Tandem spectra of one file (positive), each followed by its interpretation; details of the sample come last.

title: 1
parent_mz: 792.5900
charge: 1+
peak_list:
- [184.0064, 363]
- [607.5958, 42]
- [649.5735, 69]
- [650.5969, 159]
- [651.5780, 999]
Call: Best ion formula, uncertain: C46H83NO7P+. RT 2340 s.

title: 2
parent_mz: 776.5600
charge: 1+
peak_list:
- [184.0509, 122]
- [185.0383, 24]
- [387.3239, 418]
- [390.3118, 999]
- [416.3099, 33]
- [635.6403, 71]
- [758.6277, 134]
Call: Ion formula C45H79NO7P+; adduct and structure open. Likely class: Glycerophospholipids. A better scan would help confirm this. RT 2645 s.
Peak assignments: m/z 390.3118 C21H45NO3P+ | m/z 387.3239 C26H43O2+ | m/z 184.0509 C12H8O2+•

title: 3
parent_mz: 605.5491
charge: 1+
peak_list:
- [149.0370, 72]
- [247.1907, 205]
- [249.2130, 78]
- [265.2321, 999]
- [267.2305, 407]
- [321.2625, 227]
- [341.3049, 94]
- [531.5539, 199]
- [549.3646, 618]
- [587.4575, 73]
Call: Ion formula C39H73O4+; adduct and structure open. A better scan would help confirm this. RT 2264 s.

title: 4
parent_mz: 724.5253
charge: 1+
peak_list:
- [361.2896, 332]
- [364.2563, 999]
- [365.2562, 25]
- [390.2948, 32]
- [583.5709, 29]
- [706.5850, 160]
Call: Best ion formula, uncertain: C41H75NO7P+. Some main peaks are unassigned, so the spectrum may be mixed. RT 2513 s.

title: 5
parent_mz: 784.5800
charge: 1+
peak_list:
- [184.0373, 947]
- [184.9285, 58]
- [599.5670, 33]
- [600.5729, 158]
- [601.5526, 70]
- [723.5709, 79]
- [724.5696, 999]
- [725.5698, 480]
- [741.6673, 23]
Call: Best ion formula, uncertain: C44H83NO8P+. A better scan would help confirm this. RT 2646 s.
Peak assignments: m/z 725.5698 C42H80NO6P+• | m/z 723.5709 C43H80O6P+ loss of CH3NO2 | m/z 601.5526 C40H73O3+ loss of C4H10NO5P | m/z 600.5729 C40H74NO2+ loss of C4H9O6P | m/z 184.0373 C4H11NO5P+

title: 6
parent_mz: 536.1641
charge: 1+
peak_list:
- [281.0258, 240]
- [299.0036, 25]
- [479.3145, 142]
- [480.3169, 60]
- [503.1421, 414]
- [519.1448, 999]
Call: Reads as siloxane background ion. A better scan would help confirm this. RT 2518 s.

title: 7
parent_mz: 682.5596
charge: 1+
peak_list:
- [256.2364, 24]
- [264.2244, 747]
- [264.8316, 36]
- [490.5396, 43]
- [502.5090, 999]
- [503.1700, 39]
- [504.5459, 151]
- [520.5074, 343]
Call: Reads as inorganic or metal-containing ion. RT 2305 s.

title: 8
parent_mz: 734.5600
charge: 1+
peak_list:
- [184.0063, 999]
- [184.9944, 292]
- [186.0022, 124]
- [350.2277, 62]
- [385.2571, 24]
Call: Tentative formulas, best first: C40H82NO6P2+ (100% of fragment height). RT 2334 s.

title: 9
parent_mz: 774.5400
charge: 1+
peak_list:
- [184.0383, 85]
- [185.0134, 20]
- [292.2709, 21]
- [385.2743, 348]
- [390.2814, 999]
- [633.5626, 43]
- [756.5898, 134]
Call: Best ion formula, uncertain: C45H77NO7P+. RT 2475 s.

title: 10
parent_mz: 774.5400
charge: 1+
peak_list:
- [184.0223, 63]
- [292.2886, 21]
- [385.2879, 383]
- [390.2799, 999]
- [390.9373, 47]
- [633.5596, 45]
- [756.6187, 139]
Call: Ion formula C45H77NO7P+; adduct and structure open. Likely class: Glycerophospholipids. A better scan would help confirm this. RT 2537 s.
Peak assignments: m/z 633.5596 C44H73O2+ loss of CH4NO5P | m/z 390.2799 C27H36NO+

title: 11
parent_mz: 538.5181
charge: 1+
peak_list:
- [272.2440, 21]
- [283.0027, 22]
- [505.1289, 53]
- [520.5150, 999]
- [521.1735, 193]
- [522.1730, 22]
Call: Best ion formula, uncertain: C34H68NO3+. RT 2637 s.

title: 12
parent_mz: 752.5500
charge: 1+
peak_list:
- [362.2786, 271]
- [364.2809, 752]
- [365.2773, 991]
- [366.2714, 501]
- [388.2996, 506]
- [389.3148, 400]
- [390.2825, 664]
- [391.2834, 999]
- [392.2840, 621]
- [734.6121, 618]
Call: Best ion formula, uncertain: C43H77NO7P+. The selected precursor is its M+2 isotope peak. RT 2582 s.

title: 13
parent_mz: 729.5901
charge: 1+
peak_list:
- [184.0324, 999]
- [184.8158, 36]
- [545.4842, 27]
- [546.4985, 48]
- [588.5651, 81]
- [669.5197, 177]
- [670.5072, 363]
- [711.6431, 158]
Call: Best ion formula, uncertain: C41H82N2O6P+. A better scan would help confirm this. RT 2261 s.

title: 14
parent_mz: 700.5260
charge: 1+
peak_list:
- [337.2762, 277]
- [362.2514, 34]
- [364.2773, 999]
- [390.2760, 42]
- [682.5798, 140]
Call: Best ion formula, uncertain: C39H75NO7P+. Likely class: Glycerophospholipids. RT 2611 s.
Peak assignments: m/z 390.2760 C20H41NO4P+ | m/z 337.2762 C24H35N+•

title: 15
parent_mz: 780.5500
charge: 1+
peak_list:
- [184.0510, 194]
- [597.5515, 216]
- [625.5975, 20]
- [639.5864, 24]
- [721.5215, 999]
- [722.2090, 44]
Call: Best ion formula, uncertain: C44H79NO8P+. A better scan would help confirm this. RT 2257 s.

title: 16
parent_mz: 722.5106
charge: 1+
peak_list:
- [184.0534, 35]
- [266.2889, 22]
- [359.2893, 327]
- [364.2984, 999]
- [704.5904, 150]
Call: Ion formula C41H73NO7P+; adduct and structure open. A better scan would help confirm this. RT 2375 s.

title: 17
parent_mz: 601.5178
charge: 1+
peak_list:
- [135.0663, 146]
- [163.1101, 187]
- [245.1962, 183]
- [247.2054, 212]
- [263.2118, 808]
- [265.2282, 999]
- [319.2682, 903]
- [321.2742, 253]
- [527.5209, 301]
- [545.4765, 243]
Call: Best ion formula, uncertain: C39H69O4+. Some main peaks are unassigned, so the spectrum may be mixed. RT 2439 s.

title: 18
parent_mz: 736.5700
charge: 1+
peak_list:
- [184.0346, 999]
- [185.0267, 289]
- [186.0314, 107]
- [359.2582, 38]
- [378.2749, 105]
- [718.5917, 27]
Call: Tentative formulas, best first: C41H79NNaO8+ (94% of fragment height). RT 2543 s.

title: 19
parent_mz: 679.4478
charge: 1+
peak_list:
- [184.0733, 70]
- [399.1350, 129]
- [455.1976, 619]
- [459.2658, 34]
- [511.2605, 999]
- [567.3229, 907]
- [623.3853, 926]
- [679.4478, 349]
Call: Ion C42H64O5P+, likely [M+H]+ of C42H63O5P; structure open. Likely class: Organic phosphoric acids and derivatives. RT 2452 s.
Peak assignments: m/z 679.4478 precursor | m/z 623.3853 C38H56O5P+ loss of C4H8 | m/z 567.3229 C34H48O5P+ loss of C8H16 | m/z 511.2605 C30H40O5P+ loss of C12H24 | m/z 455.1976 C26H32O5P+ | m/z 399.1350 C22H24O5P+

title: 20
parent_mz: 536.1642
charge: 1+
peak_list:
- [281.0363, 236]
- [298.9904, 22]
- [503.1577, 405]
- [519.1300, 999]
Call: Reads as siloxane background ion. A better scan would help confirm this. RT 2455 s.

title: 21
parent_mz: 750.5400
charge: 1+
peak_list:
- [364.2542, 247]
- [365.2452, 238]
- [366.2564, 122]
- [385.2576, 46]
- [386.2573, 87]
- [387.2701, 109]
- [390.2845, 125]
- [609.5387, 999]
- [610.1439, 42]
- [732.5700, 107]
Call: Best ion formula, uncertain: C43H77NO7P+. A better scan would help confirm this. RT 2528 s.
Peak assignments: m/z 609.5387 C38H74O3P+ loss of C5H3NO4 | m/z 387.2701 C28H35O+ | m/z 365.2452 C18H38O5P+

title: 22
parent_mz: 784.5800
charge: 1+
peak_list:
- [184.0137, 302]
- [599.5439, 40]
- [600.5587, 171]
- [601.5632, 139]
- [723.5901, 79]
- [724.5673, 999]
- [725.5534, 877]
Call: Tentatively the lipid PC 36:3 (C44H82NO8P, [M+H]+). A better scan would help confirm this. RT 2581 s.
Peak assignments: m/z 724.5673 C42H79NO6P+ loss of C2H4O2 | m/z 600.5587 C36H74NO5+ loss of C8H9O3P

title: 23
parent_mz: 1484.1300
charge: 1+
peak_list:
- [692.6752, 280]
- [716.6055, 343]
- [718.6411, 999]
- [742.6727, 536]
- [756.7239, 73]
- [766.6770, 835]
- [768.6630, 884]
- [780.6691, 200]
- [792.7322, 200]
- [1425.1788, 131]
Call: Best ion formula, uncertain: C84H161N2O14P2+. This ion alone may not settle the call. Some main peaks are unassigned, so the spectrum may be mixed. RT 2508 s.

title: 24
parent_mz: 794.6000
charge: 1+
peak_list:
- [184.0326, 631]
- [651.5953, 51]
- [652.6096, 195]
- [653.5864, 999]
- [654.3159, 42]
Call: Best ion formula, uncertain: C46H85NO7P+. Likely class: Glycerophospholipids. RT 2669 s.
Peak assignments: m/z 653.5864 C44H77O3+ loss of C2H8NO4P

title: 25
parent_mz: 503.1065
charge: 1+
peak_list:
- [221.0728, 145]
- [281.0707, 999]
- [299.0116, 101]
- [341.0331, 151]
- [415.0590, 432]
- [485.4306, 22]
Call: Reads as siloxane background ion. A better scan would help confirm this. RT 2477 s.

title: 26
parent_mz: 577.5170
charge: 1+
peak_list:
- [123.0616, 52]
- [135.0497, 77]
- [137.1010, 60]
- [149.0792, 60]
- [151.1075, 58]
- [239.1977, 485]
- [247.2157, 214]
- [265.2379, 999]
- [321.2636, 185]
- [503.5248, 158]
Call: Ion formula C37H69O4+; adduct and structure open. A better scan would help confirm this. Some main peaks are unassigned, so the spectrum may be mixed. RT 2671 s.

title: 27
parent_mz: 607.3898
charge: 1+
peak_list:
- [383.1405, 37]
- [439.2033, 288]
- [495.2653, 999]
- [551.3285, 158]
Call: Ion C38H56O4P+, likely [M+H]+ of C38H55O4P; structure open. Likely class: Organic phosphoric acids and derivatives. RT 2397 s.
Candidates for C38H55O4P [M+H]+, with the chance of each: CC(C)(C)c1ccc(OP(=O)(Oc2ccc(C(C)(C)C)cc2C(C)(C)C)Oc2ccc(C(C)(C)C)cc2C(C)(C)C)cc1 (in silico) (0.16) | (2-tert-butylphenyl) bis(2,4-ditert-butylphenyl) phosphate, CC(C)(C)c1ccc(OP(=O)(Oc2ccccc2C(C)(C)C)Oc2ccc(C(C)(C)C)cc2C(C)(C)C)c(C(C)(C)C)c1 (0.04) | something else (0.80)
Peak assignments: m/z 551.3285 C34H48O4P+ loss of C4H8 | m/z 495.2653 C30H40O4P+ loss of C8H16 | m/z 439.2033 C26H32O4P+ loss of C12H24

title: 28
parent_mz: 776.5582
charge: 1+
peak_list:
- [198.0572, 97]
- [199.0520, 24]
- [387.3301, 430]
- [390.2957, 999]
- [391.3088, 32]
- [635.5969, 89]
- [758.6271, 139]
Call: Ion formula C45H79NO7P+; adduct and structure open. A better scan would help confirm this. RT 2586 s.

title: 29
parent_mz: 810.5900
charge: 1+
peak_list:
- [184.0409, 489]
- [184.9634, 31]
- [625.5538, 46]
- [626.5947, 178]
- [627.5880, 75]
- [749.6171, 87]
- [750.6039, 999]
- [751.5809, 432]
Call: Best ion formula, uncertain: C44H84NNaO8P+. The selected precursor is its M+2 isotope peak. RT 2596 s.

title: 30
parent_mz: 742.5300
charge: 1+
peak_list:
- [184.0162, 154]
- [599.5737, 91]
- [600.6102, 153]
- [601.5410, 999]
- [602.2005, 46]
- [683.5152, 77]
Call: Best ion formula, uncertain: C39H78NNaO8P+. A better scan would help confirm this. RT 2377 s.

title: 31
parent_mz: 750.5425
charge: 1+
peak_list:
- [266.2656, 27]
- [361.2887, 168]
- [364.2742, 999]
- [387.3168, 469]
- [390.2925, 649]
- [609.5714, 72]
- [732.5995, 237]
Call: Best ion formula, uncertain: C43H77NO7P+. A better scan would help confirm this. RT 2591 s.
Peak assignments: m/z 361.2887 C27H37+

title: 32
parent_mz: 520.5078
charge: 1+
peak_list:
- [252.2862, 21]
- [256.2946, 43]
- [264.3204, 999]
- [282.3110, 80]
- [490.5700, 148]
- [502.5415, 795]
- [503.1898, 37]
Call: Ion formula C34H66NO2+; adduct and structure open. A better scan would help confirm this. Some main peaks are unassigned, so the spectrum may be mixed. RT 2635 s.

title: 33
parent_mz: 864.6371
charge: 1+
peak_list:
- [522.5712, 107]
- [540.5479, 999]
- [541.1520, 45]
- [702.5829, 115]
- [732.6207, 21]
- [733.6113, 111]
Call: Ion formula C46H90NO13+; adduct and structure open. Likely class: Sphingolipids. A better scan would help confirm this. RT 2304 s.

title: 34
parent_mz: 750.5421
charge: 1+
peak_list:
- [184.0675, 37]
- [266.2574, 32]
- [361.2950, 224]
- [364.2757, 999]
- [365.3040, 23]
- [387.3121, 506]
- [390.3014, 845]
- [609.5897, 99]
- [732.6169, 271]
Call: Best ion formula, uncertain: C43H77NO7P+. A better scan would help confirm this. RT 2656 s.
Peak assignments: m/z 390.3014 C24H40NO3+

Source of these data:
Organism: Homo sapiens
MS platform: LTQ Orbitrap Velos
Preparation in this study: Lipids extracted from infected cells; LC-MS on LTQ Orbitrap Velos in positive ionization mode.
This injection: time: 48 h post-infection; material: cells; treatment: icSARS-CoV infection; strain: 2B4; dose: MOI 5; method: lipidomics, positive ionization, LTQ Orbitrap Velos
Dataset: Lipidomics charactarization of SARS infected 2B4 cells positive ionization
